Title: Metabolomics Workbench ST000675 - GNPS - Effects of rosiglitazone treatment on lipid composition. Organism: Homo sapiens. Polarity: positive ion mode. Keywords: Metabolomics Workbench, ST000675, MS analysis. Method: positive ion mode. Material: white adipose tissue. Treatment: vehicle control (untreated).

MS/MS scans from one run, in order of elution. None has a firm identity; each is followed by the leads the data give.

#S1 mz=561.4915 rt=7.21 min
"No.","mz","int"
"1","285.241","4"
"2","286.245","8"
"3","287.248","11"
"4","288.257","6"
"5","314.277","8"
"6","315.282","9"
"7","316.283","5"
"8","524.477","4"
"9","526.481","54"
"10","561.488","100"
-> Tentative composition C36H65O4+.

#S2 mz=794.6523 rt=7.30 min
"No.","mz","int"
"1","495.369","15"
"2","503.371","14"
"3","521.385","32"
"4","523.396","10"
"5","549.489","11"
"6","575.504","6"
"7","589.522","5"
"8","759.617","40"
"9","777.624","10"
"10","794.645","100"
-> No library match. No confident formula. Mass differences fit NH3 to 777.624, H2O + NH3 to 759.617.

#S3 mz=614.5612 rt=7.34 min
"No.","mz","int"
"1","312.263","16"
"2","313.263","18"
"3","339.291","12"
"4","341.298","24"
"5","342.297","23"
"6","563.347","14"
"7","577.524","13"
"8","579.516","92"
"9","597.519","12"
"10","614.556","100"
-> Tentative composition C37H74NO5+. What was isolated is the M+2 isotope of that ion.

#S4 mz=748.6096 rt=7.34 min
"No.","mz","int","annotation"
"1","184.073","4",""
"2","449.325","4","C25H46NaO5+"
"3","451.342","9",""
"4","475.341","4","C27H48NaO5+"
"5","477.353","19","C27H50NaO5+"
"6","503.376","15","C29H52NaO5+"
"7","547.470","5",""
"8","573.494","11",""
"9","731.588","10","C43H80NaO7+ loss of NH3"
"10","748.611","100","precursor"
-> Tentative composition C43H83NNaO7+. This ion alone may not settle the call. (p = 0.65)

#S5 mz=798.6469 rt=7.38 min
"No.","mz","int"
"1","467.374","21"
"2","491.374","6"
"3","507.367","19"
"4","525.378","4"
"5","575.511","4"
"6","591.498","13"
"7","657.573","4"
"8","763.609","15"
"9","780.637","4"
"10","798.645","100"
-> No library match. No confident formula. Mass differences fit H2O to 780.637, H2O + NH3 to 763.609.

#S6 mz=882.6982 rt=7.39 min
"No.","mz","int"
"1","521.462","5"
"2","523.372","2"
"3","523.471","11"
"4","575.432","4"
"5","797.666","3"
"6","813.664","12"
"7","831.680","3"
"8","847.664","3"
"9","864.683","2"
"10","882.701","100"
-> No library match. No confident formula. Mass differences fit H2O + NH3 to 847.664.

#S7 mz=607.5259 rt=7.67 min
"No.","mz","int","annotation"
"1","262.253","21",""
"2","263.258","25",""
"3","325.277","13","C20H37O3+"
"4","327.291","19","C20H39O3+"
"5","337.273","23","C21H37O3+"
"6","338.282","12",""
"7","339.288","20","C21H39O3+"
"8","589.523","64","C38H69O4+ loss of H2O"
"9","589.573","100",""
"10","590.522","11",""
-> Tentative composition C38H71O5+. This ion alone may not settle the call. (p = 0.67)

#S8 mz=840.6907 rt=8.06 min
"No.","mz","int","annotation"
"1","493.388","6","C30H53O5+"
"2","507.372","11",""
"3","507.404","10","C31H55O5+"
"4","539.396","9","C31H55O7+"
"5","567.428","11","C33H59O7+"
"6","579.535","6","C37H71O4+"
"7","603.538","7","C39H71O4+"
"8","757.637","12","C48H85O6+ loss of CH9NO3"
"9","789.659","10",""
"10","840.689","100","precursor"
-> Tentative composition C49H94NO9+. This ion alone may not settle the call. (p = 0.66)
